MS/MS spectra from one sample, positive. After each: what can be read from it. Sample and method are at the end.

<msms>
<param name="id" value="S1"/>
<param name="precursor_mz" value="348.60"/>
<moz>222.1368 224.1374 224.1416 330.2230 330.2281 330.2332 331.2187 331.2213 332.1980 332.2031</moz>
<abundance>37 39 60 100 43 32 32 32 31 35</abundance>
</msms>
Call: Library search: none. No formula scored well. Eluted at 1730 s.

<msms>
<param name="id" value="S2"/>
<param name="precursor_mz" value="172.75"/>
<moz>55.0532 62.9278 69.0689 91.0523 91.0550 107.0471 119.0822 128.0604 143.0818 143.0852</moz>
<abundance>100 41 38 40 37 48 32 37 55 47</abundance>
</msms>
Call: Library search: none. No formula scored well. Eluted at 1731 s.

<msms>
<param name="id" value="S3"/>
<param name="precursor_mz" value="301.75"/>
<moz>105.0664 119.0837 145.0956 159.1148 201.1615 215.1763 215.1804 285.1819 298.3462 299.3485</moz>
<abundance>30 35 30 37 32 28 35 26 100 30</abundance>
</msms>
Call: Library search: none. No formula scored well. Eluted at 1731 s.

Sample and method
Organism listed for the study: Water
Material: drinking water passive sampler extract
Method: in-house method, reversed-phase LC-HRMS
Repository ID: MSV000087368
